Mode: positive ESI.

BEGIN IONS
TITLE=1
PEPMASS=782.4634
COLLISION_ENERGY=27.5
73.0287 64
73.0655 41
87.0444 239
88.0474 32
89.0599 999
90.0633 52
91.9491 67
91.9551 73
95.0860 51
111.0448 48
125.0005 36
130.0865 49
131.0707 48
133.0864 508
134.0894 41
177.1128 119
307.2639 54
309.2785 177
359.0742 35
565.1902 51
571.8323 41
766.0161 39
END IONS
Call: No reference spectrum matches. Formula: undetermined. Low-mass fragments fit 95.0860 C7H11+, 89.0599 C4H9O2+, 87.0444 C4H7O2+, 73.0287 C3H5O2+. Possible markers: 89.0599 (polyethylene glycol unit). Elutes at 152 s.

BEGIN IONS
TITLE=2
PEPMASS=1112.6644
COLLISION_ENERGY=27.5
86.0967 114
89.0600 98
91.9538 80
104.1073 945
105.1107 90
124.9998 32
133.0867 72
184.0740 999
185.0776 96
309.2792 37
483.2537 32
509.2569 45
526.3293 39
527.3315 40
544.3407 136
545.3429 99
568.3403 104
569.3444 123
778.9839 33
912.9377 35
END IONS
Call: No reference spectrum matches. Formula: undetermined. Low-mass fragments fit 104.1073 C5H14NO+, 89.0600 C4H9O2+, 86.0967 C5H12N+. Possible markers: 104.1073 (choline). Elutes at 154 s.

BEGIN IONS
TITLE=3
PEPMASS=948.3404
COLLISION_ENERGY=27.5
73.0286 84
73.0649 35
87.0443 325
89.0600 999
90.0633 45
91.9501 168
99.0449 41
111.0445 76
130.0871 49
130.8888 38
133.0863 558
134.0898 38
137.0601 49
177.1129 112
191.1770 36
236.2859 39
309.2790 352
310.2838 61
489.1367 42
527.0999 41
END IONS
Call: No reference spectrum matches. Formula: undetermined. Low-mass fragments fit 89.0600 C4H9O2+, 87.0443 C4H7O2+, 73.0286 C3H5O2+. Possible markers: 89.0600 (polyethylene glycol unit). The spectrum may be mixed. Elutes at 167 s.

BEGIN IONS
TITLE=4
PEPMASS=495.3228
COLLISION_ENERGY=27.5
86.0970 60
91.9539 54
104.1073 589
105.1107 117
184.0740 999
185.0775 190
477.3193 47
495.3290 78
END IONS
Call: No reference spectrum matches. Formula: undetermined. Low-mass fragments fit 104.1073 C5H14NO+, 86.0970 C5H12N+. Possible markers: 104.1073 (choline). Elutes at 170 s.

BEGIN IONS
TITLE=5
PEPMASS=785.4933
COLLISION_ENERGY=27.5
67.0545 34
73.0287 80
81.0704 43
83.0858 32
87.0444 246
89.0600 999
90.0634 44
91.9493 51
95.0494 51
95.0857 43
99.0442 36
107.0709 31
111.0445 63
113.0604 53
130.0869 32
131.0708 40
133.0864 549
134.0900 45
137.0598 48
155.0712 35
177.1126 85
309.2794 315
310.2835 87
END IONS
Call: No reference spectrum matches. Formula: undetermined. Low-mass fragments fit 89.0600 C4H9O2+, 87.0444 C4H7O2+, 73.0287 C3H5O2+. Possible markers: 89.0600 (polyethylene glycol unit). Elutes at 170 s.

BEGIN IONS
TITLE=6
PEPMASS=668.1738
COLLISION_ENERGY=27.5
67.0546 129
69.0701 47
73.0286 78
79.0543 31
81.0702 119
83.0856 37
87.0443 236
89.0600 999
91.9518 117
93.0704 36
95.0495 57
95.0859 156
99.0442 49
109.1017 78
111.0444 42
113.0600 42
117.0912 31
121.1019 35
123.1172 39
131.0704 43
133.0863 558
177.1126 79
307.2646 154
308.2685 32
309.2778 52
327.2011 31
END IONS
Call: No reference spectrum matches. Formula: undetermined. Low-mass fragments fit 109.1017 C8H13+, 95.0859 C7H11+, 89.0600 C4H9O2+, 87.0443 C4H7O2+, 81.0702 C6H9+, 73.0286 C3H5O2+, 67.0546 C5H7+. Possible markers: 89.0600 (polyethylene glycol unit). Elutes at 172 s.

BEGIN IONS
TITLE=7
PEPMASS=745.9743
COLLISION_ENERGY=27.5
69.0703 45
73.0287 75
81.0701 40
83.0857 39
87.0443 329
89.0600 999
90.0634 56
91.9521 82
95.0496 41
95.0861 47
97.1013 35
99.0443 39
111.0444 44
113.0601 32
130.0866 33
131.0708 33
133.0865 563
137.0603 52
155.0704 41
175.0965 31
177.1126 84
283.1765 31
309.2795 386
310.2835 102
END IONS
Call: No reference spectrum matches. Formula: undetermined. Low-mass fragments fit 89.0600 C4H9O2+, 87.0443 C4H7O2+, 73.0287 C3H5O2+. Possible markers: 89.0600 (polyethylene glycol unit). Elutes at 182 s.

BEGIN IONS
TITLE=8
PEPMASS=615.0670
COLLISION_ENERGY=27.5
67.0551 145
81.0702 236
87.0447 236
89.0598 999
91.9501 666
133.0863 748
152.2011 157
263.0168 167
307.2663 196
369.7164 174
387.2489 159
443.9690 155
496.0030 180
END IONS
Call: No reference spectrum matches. Formula: undetermined. Low-mass fragments fit 89.0598 C4H9O2+, 87.0447 C4H7O2+, 81.0702 C6H9+, 67.0551 C5H7+. Possible markers: 89.0598 (polyethylene glycol unit). Elutes at 184 s.

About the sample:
Source: Mus musculus
Mass spectrometer: Thermo Q Exactive Orbitrap
Material: blood plasma
Medium: linoleic acid-enriched diet
Treatment: vehicle
Run details: diet: LA; chromatography: Reversed phase; Thermo Acclaim C30 (150 x 2.1mm,3um); sample source: Plasma
Project: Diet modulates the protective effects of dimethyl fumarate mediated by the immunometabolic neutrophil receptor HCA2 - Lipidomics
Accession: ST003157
